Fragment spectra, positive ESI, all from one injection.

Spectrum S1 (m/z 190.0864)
55.055:3[C4H7+ (C7H5NO2 lost)] 71.086:5 81.071:2[C6H9+ (C5H3NO2 lost)] 83.086:5 91.055:2[C7H7+ (C4H5NO2 lost)] 97.102:14 98.105:6 99.081:5 107.086:3[C8H11+ (C3HNO2 lost)] 109.102:4 117.070:2[C9H9+ (C2H3NO2 lost)] 118.066:2[C8H8N+ (C3H4O2 lost)] 121.065:19[C8H9O+ (C3H3NO lost)] 125.097:17 126.100:10 134.097:5[C9H12N+ (C2O2 lost)] 135.081:2[C9H11O+ (C2HNO lost)] 144.081:7[C10H10N+ (CH2O2 lost)] 145.065:2[C10H9O+ (CH3NO lost)] 147.068:5[C9H9NO+•] 162.055:3[C9H8NO2+ (C2H4 lost)] 162.092:35[C10H12NO+ (CO lost)] 171.102:3 172.040:6 172.076:8[C11H10NO+ (H2O lost)] 173.118:2 175.063:2 190.087:100[C11H12NO2+ (precursor)]
Call: Likely formula C11H11NO2 ([M+H]+, ion C11H12NO2+). This scan alone may not settle the call. Confidence 0.71. Eluted at 11.4 min.

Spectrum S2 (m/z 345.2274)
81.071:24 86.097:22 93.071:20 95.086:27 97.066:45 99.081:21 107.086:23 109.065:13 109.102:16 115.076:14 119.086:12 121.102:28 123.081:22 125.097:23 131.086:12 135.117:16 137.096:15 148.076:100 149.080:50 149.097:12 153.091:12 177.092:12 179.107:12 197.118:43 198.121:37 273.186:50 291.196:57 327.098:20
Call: Mass differences fit 3 H2O to 291.196. Low-mass fragments fit 135.117 C10H15+, 131.086 C10H11+, 121.102 C9H13+, 119.086 C9H11+, 115.076 C6H11O2+, 109.102 C8H13+, 109.065 C7H9O+, 107.086 C8H11+, 99.081 C6H11O+, 97.066 C6H9O+, 95.086 C7H11+, 93.071 C7H9+, 86.097 C5H12N+, 81.071 C6H9+. Formula: undetermined. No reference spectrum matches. Eluted at 11.3 min.

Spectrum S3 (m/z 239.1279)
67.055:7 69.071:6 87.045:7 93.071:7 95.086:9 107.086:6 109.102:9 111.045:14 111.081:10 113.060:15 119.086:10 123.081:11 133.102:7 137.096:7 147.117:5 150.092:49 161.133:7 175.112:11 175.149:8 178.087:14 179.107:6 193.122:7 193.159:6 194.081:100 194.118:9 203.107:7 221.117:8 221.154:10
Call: The ion is C13H19O4+. This scan alone may not settle the call. Much of the strong signal is not assigned to this ion. Eluted at 11.3 min.

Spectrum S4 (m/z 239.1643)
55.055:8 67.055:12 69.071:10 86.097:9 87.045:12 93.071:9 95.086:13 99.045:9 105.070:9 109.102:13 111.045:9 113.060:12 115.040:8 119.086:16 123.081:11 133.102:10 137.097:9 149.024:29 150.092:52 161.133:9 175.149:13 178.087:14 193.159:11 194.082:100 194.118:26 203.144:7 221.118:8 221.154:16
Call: The ion is C14H23O3+. This scan alone may not settle the call. Much of the strong signal is not assigned to this ion. Eluted at 11.2 min.

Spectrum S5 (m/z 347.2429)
67.055:25[C5H7+] 81.071:55[C6H9+] 93.071:39[C7H9+] 95.086:53[C7H11+] 97.065:41[C6H9O+] 99.081:59[C6H11O+] 105.071:24[C8H9+] 107.086:37[C8H11+] 109.065:34[C7H9O+] 109.102:30[C8H13+] 111.081:27[C7H11O+] 121.102:39[C9H13+] 123.081:78[C8H11O+] 125.097:33[C8H13O+] 133.102:31[C10H13+] 135.081:28[C9H11O+] 135.117:24[C10H15+] 137.096:25[C9H13O+] 147.117:26[C11H15+] 148.076:25 151.076:45[C9H11O2+ (C9H24O4 lost)] 151.112:38[C10H15O+ (C8H20O5 lost)] 153.091:51[C9H13O2+ (C9H22O4 lost)] 159.117:25[C12H15+ (C6H20O6 lost)] 177.128:35[C12H17O+ (C6H18O5 lost)] 257.191:32[C18H25O+ (H10O5 lost)] 275.201:100[C18H27O2+ (H8O4 lost)] 293.212:69[C18H29O3+ (3 H2O lost)]
Call: Likely formula C18H34O6 ([M+H]+, ion C18H35O6+). Confidence 0.90. Eluted at 11.3 min.

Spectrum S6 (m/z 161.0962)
55.055:3[C4H7+ (C7H6O lost)] 59.050:2[C3H7O+ (C8H6 lost)] 69.034:1[C4H5O+ (C7H8 lost)] 69.071:9[C5H9+ (C6H4O lost)] 79.055:2[C6H7+ (C5H6O lost)] 81.071:1[C6H9+ (C5H4O lost)] 83.086:6 87.045:3 91.055:4[C7H7+ (C4H6O lost)] 97.065:2[C6H9O+ (C5H4 lost)] 97.102:2 101.060:10 105.071:10[C8H9+ (C3H4O lost)] 115.055:2[C9H7+ (C2H6O lost)] 117.070:4[C9H9+ (C2H4O lost)] 118.066:18 119.086:5[C9H11+ (C2H2O lost)] 125.060:2 128.062:4[C10H8+•] 129.055:5 133.029:2 133.065:13[C9H9O+ (C2H4 lost)] 133.102:8[C10H13+ (CO lost)] 134.061:3 143.086:10[C11H11+ (H2O lost)] 144.045:3 146.073:2[C10H10O+•] 161.097:100[C11H13O+ (precursor)]
Call: Ion formula probably C11H13O+. Confidence 0.81. Eluted at 11.4 min.

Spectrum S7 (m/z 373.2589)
81.071:26[C6H9+] 93.071:16[C7H9+] 95.050:35[C6H7O+] 95.086:27[C7H11+] 105.071:15[C8H9+] 107.086:28[C8H11+] 109.065:17[C7H9O+] 109.102:27[C8H13+] 116.071:24 119.086:16[C9H11+] 121.102:25[C9H13+] 123.117:13[C9H15+] 125.097:13[C8H13O+] 133.102:22[C10H13+] 135.117:17[C10H15+] 137.133:12[C10H17+] 145.102:19[C11H13+] 147.117:16[C11H15+] 151.112:13[C10H15O+] 159.117:20[C12H15+] 161.133:12[C12H17+] 163.112:13[C11H15O+] 173.133:13[C13H17+] 199.149:13[C15H19+ (C5H18O6 lost)] 201.165:11[C15H21+ (C5H16O6 lost)] 213.165:22 301.217:16[C20H29O2+ (H8O4 lost)] 355.264:100
Call: Likely formula C20H36O6 ([M+H]+, ion C20H37O6+). This scan alone may not settle the call. Confidence 0.75. Eluted at 11.3 min.

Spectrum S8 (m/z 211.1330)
81.071:5[C6H9+ (C6H10O3 lost)] 95.086:13[C7H11+ (C5H8O3 lost)] 99.081:6[C6H11O+ (C6H8O2 lost)] 105.070:5[C8H9+ (C4H10O3 lost)] 107.086:5[C8H11+ (C4H8O3 lost)] 119.086:43[C9H11+ (C3H8O3 lost)] 123.117:4[C9H15+ (C3H4O3 lost)] 133.101:71[C10H13+ (C2H6O3 lost)] 135.117:20[C10H15+ (C2H4O3 lost)] 147.117:4[C11H15+ (CH2O2 + H2O lost)] 175.148:100 193.159:10
Call: Likely formula C12H18O3 ([M+H]+, ion C12H19O3+). Confidence 0.74. Eluted at 11.3 min.

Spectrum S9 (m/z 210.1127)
81.071:7[C6H9+ (C5H7NO3 lost)] 95.086:14[C7H11+ (C4H5NO3 lost)] 99.081:6[C6H11O+ (C5H5NO2 lost)] 105.034:5[C7H5O+ (C4H11NO2 lost)] 105.070:5[C8H9+ (C3H7NO3 lost)] 107.086:6[C8H11+ (C3H5NO3 lost)] 119.086:40[C9H11+ (C2H5NO3 lost)] 123.081:5[C8H11O+ (C3H5NO2 lost)] 124.076:64[C7H10NO+ (C4H6O2 lost)] 132.045:9[C8H6NO+ (C3H10O2 lost)] 133.102:70[C10H13+ (CH3NO3 lost)] 135.117:21[C10H15+ (CHNO3 lost)] 146.060:8[C9H8NO+ (C2H8O2 lost)] 150.055:5[C8H8NO2+ (C3H8O lost)] 164.071:20[C9H10NO2+ (C2H6O lost)] 164.107:11[C10H14NO+ (CH2O2 lost)] 165.091:6[C10H13O2+ (CH3NO lost)] 174.056:11 175.149:100 192.066:5 192.102:11[C11H14NO2+ (H2O lost)] 193.159:10 210.113:30[C11H16NO3+ (precursor)]
Call: The ion is C11H16NO3+. Confidence 0.98. Eluted at 11.3 min.

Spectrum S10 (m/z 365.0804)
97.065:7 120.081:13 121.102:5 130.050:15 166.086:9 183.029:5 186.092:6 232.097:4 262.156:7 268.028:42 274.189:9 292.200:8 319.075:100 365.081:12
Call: Mass differences fit CH2O2 to 319.075. Ranked ion formulas (unconfirmed): C16H17N2O6S+ (80% of fragment height). The first would be C16H16N2O6S as [M+H]+. Assuming C16H17N2O6S+: fragments: 319.075 C15H15N2O4S+, 268.028 C11H10NO5S+, 232.097 C13H14NO3+, 186.092 C12H12NO+, 183.029 C8H7O5+, 166.086 C9H12NO2+, 130.050 C5H8NO3+, 121.102 C9H13+, 120.081 C8H10N+, 97.065 C6H9O+. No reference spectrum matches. Eluted at 11.3 min.

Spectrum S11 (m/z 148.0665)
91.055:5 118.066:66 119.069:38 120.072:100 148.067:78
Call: Mass differences fit CO to 120.072. Formula: undetermined. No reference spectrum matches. Eluted at 11.5 min.

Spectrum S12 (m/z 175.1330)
55.055:8[C4H7+ (C5H12O3 lost)] 67.055:8[C5H7+ (C4H12O3 lost)] 69.071:57[C5H9+ (C4H10O3 lost)] 79.055:9[C6H7+ (C3H12O3 lost)] 81.071:41[C6H9+ (C3H10O3 lost)] 83.050:7[C5H7O+ (C4H12O2 lost)] 83.086:4[C6H11+ (C3H8O3 lost)] 93.071:28[C7H9+ (C2H10O3 lost)] 95.086:30[C7H11+ (C2H8O3 lost)] 97.065:15[C6H9O+ (C3H10O2 lost)] 97.102:23[C7H13+ (C2H6O3 lost)] 105.070:14[C8H9+ (CH10O3 lost)] 107.086:5[C8H11+ (CH8O3 lost)] 111.117:12[C8H15+ (CH2O2 + H2O lost)] 119.086:45 121.102:41[C9H13+ (3 H2O lost)] 133.102:100 139.112:43[C9H15O+ (2 H2O lost)] 147.117:8
Call: Likely formula C9H18O3 ([M+H]+, ion C9H19O3+). Confidence 0.96. Eluted at 11.4 min.
Possible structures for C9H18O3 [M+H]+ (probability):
- 0.11 9-Hydroxynonanoic acid, O=C(O)CCCCCCCCO
- 0.04 Nonanoic acid, 3-hydroxy-, (S)-, CCCCCCC(O)CC(=O)O
- 0.85 none of these

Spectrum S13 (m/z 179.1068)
57.071:5[C4H9+ (C7H6O2 lost)] 59.050:9[C3H7O+ (C8H8O lost)] 81.071:4[C6H9+ (C5H6O2 lost)] 89.061:6 91.055:8[C7H7+ (C4H8O2 lost)] 93.071:5[C7H9+ (C4H6O2 lost)] 95.050:4[C6H7O+ (C5H8O lost)] 95.086:6[C7H11+ (C4H4O2 lost)] 105.071:10[C8H9+ (C3H6O2 lost)] 107.070:8 107.086:11[C8H11+ (C3H4O2 lost)] 109.102:5[C8H13+ (C3H2O2 lost)] 119.086:20[C9H11+ (C2H4O2 lost)] 121.065:8[C8H9O+ (C3H6O lost)] 123.045:5[C7H7O2+ (C4H8 lost)] 133.065:8[C9H9O+ (C2H6O lost)] 133.102:22[C10H13+ (CH2O2 lost)] 137.060:45[C8H9O2+ (C3H6 lost)] 137.096:26[C9H13O+ (C2H2O lost)] 150.092:11 151.095:20 151.112:6[C10H15O+ (CO lost)] 152.107:8 161.060:5 161.097:28[C11H13O+ (H2O lost)] 161.133:5 163.134:4 179.107:100[C11H15O2+ (precursor)]
Call: Likely formula C11H14O2 ([M+H]+, ion C11H15O2+). Confidence 0.80. Eluted at 11.3 min.

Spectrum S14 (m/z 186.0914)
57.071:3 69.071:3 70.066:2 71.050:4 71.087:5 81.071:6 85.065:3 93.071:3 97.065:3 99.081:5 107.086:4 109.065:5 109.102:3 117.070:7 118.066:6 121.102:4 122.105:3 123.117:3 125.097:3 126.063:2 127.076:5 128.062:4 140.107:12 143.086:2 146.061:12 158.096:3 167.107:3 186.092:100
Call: Ion formula probably C12H12NO+. Eluted at 11.4 min.

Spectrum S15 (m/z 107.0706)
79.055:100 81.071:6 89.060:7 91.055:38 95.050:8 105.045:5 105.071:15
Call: The ion is C4H11O3+. This scan alone may not settle the call. Much of the strong signal is not assigned to this ion. Eluted at 11.3 min.

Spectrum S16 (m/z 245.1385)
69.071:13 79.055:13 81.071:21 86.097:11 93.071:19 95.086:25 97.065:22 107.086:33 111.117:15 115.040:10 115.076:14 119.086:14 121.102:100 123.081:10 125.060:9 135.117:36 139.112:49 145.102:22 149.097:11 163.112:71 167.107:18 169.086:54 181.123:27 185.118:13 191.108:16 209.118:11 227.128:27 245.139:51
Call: Mass differences fit H2O to 227.128, 3 H2O to 191.108, C2H4O2 to 185.118, CH2O2 + H2O to 181.123. Low-mass fragments fit 135.117 C10H15+, 121.102 C9H13+, 115.040 C5H7O3+, 111.117 C8H15+, 107.086 C8H11+, 97.065 C6H9O+, 95.086 C7H11+, 93.071 C7H9+, 86.097 C5H12N+, 81.071 C6H9+, 79.055 C6H7+, 69.071 C5H9+. Formula: undetermined. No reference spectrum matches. Eluted at 11.4 min.

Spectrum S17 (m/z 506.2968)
107.086:7[C8H11+] 163.112:10[C11H15O+] 167.107:6[C10H15O2+] 169.086:63[C9H13O3+] 181.123:19[C11H17O2+] 185.118:7[C10H17O3+] 191.107:9[C12H15O2+] 209.118:19[C12H17O3+] 227.128:100[C12H19O4+] 355.264:6
Call: Ion formula probably C24H44NO10+. Confidence 0.65. Eluted at 11.2 min.

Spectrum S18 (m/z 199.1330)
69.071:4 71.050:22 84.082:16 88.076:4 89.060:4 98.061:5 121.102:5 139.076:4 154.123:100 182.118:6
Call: Low-mass fragments fit 71.050 C4H7O+. Formula: undetermined. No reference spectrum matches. Eluted at 11.5 min.

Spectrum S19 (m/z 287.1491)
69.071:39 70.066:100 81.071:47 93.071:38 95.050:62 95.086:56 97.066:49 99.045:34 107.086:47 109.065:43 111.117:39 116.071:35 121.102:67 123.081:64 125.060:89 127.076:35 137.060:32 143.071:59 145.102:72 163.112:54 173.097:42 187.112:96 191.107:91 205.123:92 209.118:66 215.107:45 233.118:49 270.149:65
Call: Mass differences fit 3 H2O to 233.118, C6H8O6 to 111.117, C6H12O6 to 107.086. Low-mass fragments fit 121.102 C9H13+, 116.071 C5H10NO2+, 111.117 C8H15+, 109.065 C7H9O+, 107.086 C8H11+, 99.045 C5H7O2+, 97.066 C6H9O+, 95.086 C7H11+, 95.050 C6H7O+, 93.071 C7H9+, 81.071 C6H9+, 70.066 C4H8N+, 69.071 C5H9+. Formula: undetermined. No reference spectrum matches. Eluted at 11.2 min.

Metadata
Organism: Mus musculus
Instrument: Q-Exactive
Study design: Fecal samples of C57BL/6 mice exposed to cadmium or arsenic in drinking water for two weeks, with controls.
Run details: material: feces; medium: drinking water; method: nanoLC Q-Exactive positive DDA; time: 2 weeks exposure; strain: C57BL/6
Data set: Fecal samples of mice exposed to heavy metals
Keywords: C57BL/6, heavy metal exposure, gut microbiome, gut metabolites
